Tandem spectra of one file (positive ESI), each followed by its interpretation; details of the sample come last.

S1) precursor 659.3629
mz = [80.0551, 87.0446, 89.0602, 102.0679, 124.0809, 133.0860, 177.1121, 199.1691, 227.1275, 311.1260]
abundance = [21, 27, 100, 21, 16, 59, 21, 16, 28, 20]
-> Tentative composition C31H56NaO13+. The call may need more than this one scan. RT 295 s.

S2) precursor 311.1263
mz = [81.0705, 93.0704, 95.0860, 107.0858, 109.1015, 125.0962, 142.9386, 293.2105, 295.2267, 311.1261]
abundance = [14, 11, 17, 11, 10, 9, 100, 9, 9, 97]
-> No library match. No formula scored well. Low-mass fragments fit 125.0962 C8H13O+, 109.1015 C8H13+, 107.0858 C8H11+, 95.0860 C7H11+, 93.0704 C7H9+, 81.0705 C6H9+. RT 295 s.

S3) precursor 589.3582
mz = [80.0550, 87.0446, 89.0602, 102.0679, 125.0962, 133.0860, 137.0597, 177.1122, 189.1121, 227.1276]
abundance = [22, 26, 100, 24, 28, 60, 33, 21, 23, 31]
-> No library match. Ranked ion formulas (unconfirmed): C30H53O11+ 0.70. The first would be C30H52O11 as [M+H]+. Low-mass fragments fit 125.0962 C8H13O+, 89.0602 C4H9O2+, 87.0446 C4H7O2+. RT 296 s.

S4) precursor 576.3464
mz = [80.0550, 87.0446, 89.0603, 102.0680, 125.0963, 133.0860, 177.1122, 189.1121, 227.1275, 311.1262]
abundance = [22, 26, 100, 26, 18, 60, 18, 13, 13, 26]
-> Ion C29H51O11+, likely [M+H]+ of C29H50O11; structure open. The selected precursor is its M+1 isotope peak. RT 296 s.

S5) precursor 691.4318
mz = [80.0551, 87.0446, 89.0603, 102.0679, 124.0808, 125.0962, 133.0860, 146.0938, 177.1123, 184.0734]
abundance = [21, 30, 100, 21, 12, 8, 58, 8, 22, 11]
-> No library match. No formula scored well. Low-mass fragments fit 125.0962 C8H13O+, 89.0603 C4H9O2+, 87.0446 C4H7O2+. RT 296 s.

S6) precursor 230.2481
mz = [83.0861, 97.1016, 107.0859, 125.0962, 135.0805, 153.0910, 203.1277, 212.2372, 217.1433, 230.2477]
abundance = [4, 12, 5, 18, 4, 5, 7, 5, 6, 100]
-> Composition C14H32NO+; not identified further. RT 297 s.

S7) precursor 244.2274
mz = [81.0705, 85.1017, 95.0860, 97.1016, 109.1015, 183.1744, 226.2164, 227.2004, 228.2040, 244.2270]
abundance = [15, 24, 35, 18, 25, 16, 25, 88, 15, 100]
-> [M+H]+ of C14H29NO2; a weak lead is N-lauroylethanolamine, CCCCCCCCCCCC(=O)NCCO or something close to it. Likely class: Organonitrogen compounds. RT 297 s.
Chance of each structure for C14H29NO2 [M+H]+: N-lauroylethanolamine, CCCCCCCCCCCC(=O)NCCO (0.51) | N-(3-hydroxypropyl)undecanamide, CCCCCCCCCCC(=O)NCCCO (0.11) | 2-aminoethyl dodecanoate, CCCCCCCCCCCC(=O)OCCN (0.05) | other (0.33)

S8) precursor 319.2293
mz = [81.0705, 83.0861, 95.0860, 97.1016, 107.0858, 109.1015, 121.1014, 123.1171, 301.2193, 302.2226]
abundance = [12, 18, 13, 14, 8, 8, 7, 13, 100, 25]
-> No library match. Ranked ion formulas (unconfirmed): C17H35O3S+ 0.82. The first would be C17H34O3S as [M+H]+. Precursor loses H2O to 301.2193. Low-mass fragments fit 109.1015 C8H13+, 107.0858 C8H11+, 97.1016 C7H13+, 95.0860 C7H11+, 83.0861 C6H11+, 81.0705 C6H9+. RT 297 s.

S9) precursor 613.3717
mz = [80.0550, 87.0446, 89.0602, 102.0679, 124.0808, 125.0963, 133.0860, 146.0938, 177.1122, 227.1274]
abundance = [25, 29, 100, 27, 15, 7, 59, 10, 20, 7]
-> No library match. Ranked ion formulas (unconfirmed): C36H53O8+ 0.15; C34H54NaO8+ 0.12. Low-mass fragments fit 125.0963 C8H13O+, 89.0602 C4H9O2+, 87.0446 C4H7O2+. RT 298 s.

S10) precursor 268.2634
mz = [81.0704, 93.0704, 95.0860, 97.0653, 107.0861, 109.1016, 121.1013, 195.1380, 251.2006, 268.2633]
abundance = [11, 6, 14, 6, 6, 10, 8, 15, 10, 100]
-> Tentative composition C17H34NO+. Possibly formed in the source. RT 298 s.

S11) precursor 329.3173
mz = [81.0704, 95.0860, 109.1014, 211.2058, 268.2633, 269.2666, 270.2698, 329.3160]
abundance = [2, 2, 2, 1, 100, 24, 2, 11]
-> Likely N,N-dimethyl-3-(tetradecanoylamino)propan-1-amine oxide, CCCCCCCCCCCCCC(=O)NCCC[N+](C)(C)[O-] or a close isomer (C19H40N2O2, [M+H]+). Likely class: Fatty Acyls. RT 301 s.
Chance of each structure for C19H40N2O2 [M+H]+: N,N-dimethyl-3-(tetradecanoylamino)propan-1-amine oxide, CCCCCCCCCCCCCC(=O)NCCC[N+](C)(C)[O-] (0.72) | other (0.28)

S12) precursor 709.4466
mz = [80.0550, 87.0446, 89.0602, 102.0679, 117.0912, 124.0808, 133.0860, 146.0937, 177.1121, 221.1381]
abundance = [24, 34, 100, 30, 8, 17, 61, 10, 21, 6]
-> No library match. No formula scored well. Low-mass fragments fit 117.0912 C6H13O2+, 89.0602 C4H9O2+, 87.0446 C4H7O2+. RT 301 s.

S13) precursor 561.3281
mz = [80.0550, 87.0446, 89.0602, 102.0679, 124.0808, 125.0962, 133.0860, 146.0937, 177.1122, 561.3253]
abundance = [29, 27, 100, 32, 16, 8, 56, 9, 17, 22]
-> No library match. Ranked ion formulas (unconfirmed): C28H49O11+ 0.32. Low-mass fragments fit 125.0962 C8H13O+, 89.0602 C4H9O2+, 87.0446 C4H7O2+. RT 302 s.

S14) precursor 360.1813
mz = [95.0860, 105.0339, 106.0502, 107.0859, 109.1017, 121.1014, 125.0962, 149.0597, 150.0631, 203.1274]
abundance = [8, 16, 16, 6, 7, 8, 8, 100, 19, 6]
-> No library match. Ranked ion formulas (unconfirmed): C20H26NO5+ 0.53. Low-mass fragments fit 125.0962 C8H13O+, 121.1014 C9H13+, 109.1017 C8H13+, 107.0859 C8H11+, 106.0502 C3H8NO3+, 95.0860 C7H11+. RT 303 s.

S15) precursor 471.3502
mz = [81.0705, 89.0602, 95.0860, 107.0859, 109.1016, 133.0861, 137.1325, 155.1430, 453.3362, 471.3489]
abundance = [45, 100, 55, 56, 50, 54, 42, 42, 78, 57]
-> Ion C30H47O4+, likely [M+H]+ of C30H46O4; structure open. RT 303 s.

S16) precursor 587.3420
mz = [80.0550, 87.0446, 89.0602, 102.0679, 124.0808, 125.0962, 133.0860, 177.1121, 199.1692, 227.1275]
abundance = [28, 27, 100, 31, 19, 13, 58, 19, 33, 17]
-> Tentative composition C30H51O11+. This ion alone may not settle the call. RT 304 s.

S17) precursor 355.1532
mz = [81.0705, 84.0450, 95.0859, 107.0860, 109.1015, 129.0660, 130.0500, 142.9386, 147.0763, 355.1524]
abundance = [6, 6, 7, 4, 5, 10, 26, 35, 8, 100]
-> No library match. No formula scored well. Low-mass fragments fit 147.0763 C5H11N2O3+, 130.0500 C5H8NO3+, 129.0660 C5H9N2O2+, 109.1015 C8H13+, 107.0860 C8H11+, 95.0859 C7H11+, 84.0450 C4H6NO+, 81.0705 C6H9+. RT 307 s.

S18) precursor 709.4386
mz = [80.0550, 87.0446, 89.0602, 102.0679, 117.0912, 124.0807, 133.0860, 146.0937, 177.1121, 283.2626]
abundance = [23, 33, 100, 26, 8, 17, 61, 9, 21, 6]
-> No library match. No formula scored well. Low-mass fragments fit 117.0912 C6H13O2+, 89.0602 C4H9O2+, 87.0446 C4H7O2+. RT 308 s.

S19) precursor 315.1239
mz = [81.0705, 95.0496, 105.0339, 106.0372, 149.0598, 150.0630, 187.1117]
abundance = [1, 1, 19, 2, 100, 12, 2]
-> Likely Diethylene glycol dibenzoate, O=C(OCCOCCOC(=O)c1ccccc1)c1ccccc1 or a close isomer (C18H18O5, [M+H]+). RT 308 s.
Chance of each structure for C18H18O5 [M+H]+: Diethylene glycol dibenzoate, O=C(OCCOCCOC(=O)c1ccccc1)c1ccccc1 (0.42) | other (0.58)

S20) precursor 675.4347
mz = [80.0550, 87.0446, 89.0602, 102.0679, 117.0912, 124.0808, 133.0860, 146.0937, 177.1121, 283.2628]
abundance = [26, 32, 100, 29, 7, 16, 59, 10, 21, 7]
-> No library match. No formula scored well. Low-mass fragments fit 117.0912 C6H13O2+, 89.0602 C4H9O2+, 87.0446 C4H7O2+. RT 309 s.

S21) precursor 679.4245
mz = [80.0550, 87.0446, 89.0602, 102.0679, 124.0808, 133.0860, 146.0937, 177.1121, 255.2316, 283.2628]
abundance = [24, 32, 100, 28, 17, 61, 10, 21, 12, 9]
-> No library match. No formula scored well. Low-mass fragments fit 89.0602 C4H9O2+, 87.0446 C4H7O2+. RT 310 s.

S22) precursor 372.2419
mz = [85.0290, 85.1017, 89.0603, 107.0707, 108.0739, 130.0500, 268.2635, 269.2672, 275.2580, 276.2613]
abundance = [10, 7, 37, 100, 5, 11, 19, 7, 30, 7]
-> Likely 2-(2-dodecoxyethoxy)ethyl hydrogen sulfate, CCCCCCCCCCCCOCCOCCOS(=O)(=O)O or a close isomer (C16H34O6S, [M+NH4]+). Likely class: Organic sulfuric acids and derivatives. RT 313 s.
Chance of each structure for C16H34O6S [M+NH4]+: 2-(2-dodecoxyethoxy)ethyl hydrogen sulfate, CCCCCCCCCCCCOCCOCCOS(=O)(=O)O (0.73) | other (0.27)

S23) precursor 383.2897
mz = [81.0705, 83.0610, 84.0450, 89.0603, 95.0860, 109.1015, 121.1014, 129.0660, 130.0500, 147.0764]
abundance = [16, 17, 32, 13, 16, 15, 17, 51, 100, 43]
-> Tentatively the lipid FA 16:1 amide of glutamine (C21H38N2O4, [M+H]+). RT 314 s.

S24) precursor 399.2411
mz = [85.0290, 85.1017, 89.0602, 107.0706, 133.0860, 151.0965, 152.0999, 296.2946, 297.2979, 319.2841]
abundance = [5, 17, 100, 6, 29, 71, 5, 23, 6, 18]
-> [M+H]+ of C18H38O7S; a weak lead is 2-[2-(2-dodecoxyethoxy)ethoxy]ethyl hydrogen sulfate, CCCCCCCCCCCCOCCOCCOCCOS(=O)(=O)O or something close to it. Likely class: Organic sulfuric acids and derivatives. RT 315 s.
Chance of each structure for C18H38O7S [M+H]+: 2-[2-(2-dodecoxyethoxy)ethoxy]ethyl hydrogen sulfate, CCCCCCCCCCCCOCCOCCOCCOS(=O)(=O)O (0.63) | other (0.37)

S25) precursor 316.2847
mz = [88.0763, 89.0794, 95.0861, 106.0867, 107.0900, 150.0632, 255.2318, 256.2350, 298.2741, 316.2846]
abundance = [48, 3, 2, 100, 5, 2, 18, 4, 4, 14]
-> Likely N,N-bis(2-hydroxyethyl)tetradecanamide, CCCCCCCCCCCCCC(=O)N(CCO)CCO or a close isomer (C18H37NO3, [M+H]+). Likely class: Fatty Acyls. RT 315 s.
Chance of each structure for C18H37NO3 [M+H]+: N,N-bis(2-hydroxyethyl)tetradecanamide, CCCCCCCCCCCCCC(=O)N(CCO)CCO (0.73) | other (0.27)

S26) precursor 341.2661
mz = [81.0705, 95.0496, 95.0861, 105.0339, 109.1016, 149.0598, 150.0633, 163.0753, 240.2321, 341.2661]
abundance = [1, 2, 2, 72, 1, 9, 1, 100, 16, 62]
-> Composition C18H38NaO4+; not identified further. This ion alone may not settle the call. RT 316 s.

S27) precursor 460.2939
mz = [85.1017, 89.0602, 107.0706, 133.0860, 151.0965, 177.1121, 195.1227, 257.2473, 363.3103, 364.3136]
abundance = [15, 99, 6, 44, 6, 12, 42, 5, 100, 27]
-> Likely CCCCCCCCCCCCOCCOCCOCCOCCOS(=O)(=O)O or a close isomer (C20H42O8S, [M+NH4]+). Likely class: Organic sulfuric acids and derivatives. RT 316 s.
Chance of each structure for C20H42O8S [M+NH4]+: CCCCCCCCCCCCOCCOCCOCCOCCOS(=O)(=O)O (0.75) | other (0.25)

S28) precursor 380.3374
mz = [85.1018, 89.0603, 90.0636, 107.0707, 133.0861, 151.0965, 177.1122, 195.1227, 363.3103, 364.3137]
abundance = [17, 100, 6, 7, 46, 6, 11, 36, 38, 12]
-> Likely 3,6,9,12-Tetraoxatetracosan-1-ol, CCCCCCCCCCCCOCCOCCOCCOCCO or a close isomer (C20H42O5, [M+NH4]+). Likely class: Organooxygen compounds. RT 316 s.
Chance of each structure for C20H42O5 [M+NH4]+: 3,6,9,12-Tetraoxatetracosan-1-ol, CCCCCCCCCCCCOCCOCCOCCOCCO (0.82) | 2-[2-[2-[2-(3-methylundecoxy)ethoxy]ethoxy]ethoxy]ethanol, CCCCCCCCC(C)CCOCCOCCOCCOCCO (0.06) | other (0.12)

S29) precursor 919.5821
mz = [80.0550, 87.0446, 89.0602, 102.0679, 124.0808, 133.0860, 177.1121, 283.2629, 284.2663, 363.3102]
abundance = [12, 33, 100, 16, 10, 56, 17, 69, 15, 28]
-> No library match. No formula scored well. Low-mass fragments fit 89.0602 C4H9O2+, 87.0446 C4H7O2+. RT 317 s.

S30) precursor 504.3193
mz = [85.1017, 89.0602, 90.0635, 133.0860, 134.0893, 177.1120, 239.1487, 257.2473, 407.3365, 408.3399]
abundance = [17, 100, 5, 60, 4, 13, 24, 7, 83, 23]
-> Likely C12-alkyl-5-ethoxy-sulfate, CCCCCCCCCCCCOCCOCCOCCOCCOCCOS(=O)(=O)O or a close isomer (C22H46O9S, [M+NH4]+). Likely class: Organic sulfuric acids and derivatives. RT 317 s.
Chance of each structure for C22H46O9S [M+NH4]+: C12-alkyl-5-ethoxy-sulfate, CCCCCCCCCCCCOCCOCCOCCOCCOCCOS(=O)(=O)O (0.74) | other (0.26)

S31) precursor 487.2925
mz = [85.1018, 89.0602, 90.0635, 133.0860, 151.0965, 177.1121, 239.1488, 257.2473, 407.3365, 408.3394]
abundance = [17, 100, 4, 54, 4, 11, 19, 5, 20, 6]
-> [M+H]+ of C22H46O9S; a weak lead is C12-alkyl-5-ethoxy-sulfate, CCCCCCCCCCCCOCCOCCOCCOCCOCCOS(=O)(=O)O or something close to it. Likely class: Organic sulfuric acids and derivatives. RT 318 s.
Chance of each structure for C22H46O9S [M+H]+: C12-alkyl-5-ethoxy-sulfate, CCCCCCCCCCCCOCCOCCOCCOCCOCCOS(=O)(=O)O (0.62) | other (0.38)

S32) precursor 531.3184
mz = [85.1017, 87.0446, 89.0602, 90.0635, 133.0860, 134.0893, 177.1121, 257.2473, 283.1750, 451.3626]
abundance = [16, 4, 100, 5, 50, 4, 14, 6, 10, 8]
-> [M+H]+ of C24H50O10S; a weak lead is CCCCCCCCCCCCOCCOCCOCCOCCOCCOCCOS(=O)(=O)O or something close to it. RT 319 s.
Chance of each structure for C24H50O10S [M+H]+: CCCCCCCCCCCCOCCOCCOCCOCCOCCOCCOS(=O)(=O)O (0.60) | other (0.40)

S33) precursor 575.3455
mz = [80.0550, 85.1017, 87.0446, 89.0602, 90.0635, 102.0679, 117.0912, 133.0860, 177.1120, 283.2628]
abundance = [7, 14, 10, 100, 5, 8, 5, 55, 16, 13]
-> [M+H]+ of C26H54O11S; a weak lead is CCCCCCCCCCCCOCCOCCOCCOCCOCCOCCOCCOS(=O)(=O)O or something close to it. Likely class: Organic sulfuric acids and derivatives. RT 321 s.
Chance of each structure for C26H54O11S [M+H]+: CCCCCCCCCCCCOCCOCCOCCOCCOCCOCCOCCOS(=O)(=O)O (0.59) | other (0.41)

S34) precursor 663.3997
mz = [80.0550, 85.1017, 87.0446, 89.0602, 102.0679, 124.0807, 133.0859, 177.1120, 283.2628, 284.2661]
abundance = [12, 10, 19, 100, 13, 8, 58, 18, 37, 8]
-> Tentative composition C30H63O13S+. RT 324 s.

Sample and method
Source given for the study: Homo sapiens
Mass spectrometer: Q Exactive
Preparation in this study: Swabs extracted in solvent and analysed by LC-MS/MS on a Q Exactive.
Material: car surface swab
Area: driver
Dataset: MS Group 3 through 3
